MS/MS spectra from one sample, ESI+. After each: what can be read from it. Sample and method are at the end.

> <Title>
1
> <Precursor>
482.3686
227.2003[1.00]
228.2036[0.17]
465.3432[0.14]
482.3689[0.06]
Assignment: [M+NH4]+ of C24H48O8; probably CCCCCCCCCCCC(=O)OCCOCCOCCOCCOCCOCCO or a near isomer. Class: Fatty Acyls. Estimated probability 0.77. Elutes at 376 s.
Peak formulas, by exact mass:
  m/z 482.3689 C24H52NO8+ precursor
  m/z 465.3432 C24H49O8+ (NH3 lost)
  m/z 227.2003 C14H27O2+
Ranked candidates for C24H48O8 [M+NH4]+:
  77% CCCCCCCCCCCC(=O)OCCOCCOCCOCCOCCOCCO
  23% not listed

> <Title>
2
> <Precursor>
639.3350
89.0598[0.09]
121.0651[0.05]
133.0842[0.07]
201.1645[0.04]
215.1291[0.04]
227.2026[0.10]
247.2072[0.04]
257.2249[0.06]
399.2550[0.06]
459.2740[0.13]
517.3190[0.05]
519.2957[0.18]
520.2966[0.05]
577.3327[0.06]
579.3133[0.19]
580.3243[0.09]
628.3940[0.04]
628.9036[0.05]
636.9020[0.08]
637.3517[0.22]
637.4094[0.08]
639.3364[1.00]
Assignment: Ion formula probably C31H52NaO12+. A better scan would help confirm this. Elutes at 378 s.

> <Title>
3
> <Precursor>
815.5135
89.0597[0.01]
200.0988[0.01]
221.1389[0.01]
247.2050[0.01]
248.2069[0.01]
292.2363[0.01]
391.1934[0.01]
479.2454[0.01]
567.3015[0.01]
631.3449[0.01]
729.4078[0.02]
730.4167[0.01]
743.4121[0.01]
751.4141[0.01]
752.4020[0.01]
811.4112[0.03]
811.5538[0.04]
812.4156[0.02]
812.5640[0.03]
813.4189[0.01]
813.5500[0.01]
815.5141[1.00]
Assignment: Ion formula probably C41H76NaO14+. Another ion of the same compound would help confirm this. Elutes at 378 s.

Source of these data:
Sample origin: Homo sapiens
Instrument: maXis impact HD
Study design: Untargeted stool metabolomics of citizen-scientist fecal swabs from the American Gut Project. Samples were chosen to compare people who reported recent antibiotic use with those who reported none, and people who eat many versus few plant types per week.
Material: stool (fecal swab)
Extract: 90% ethanol-water
Method: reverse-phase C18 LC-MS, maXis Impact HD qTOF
Project: American Gut Phase 1 - Metabolomics
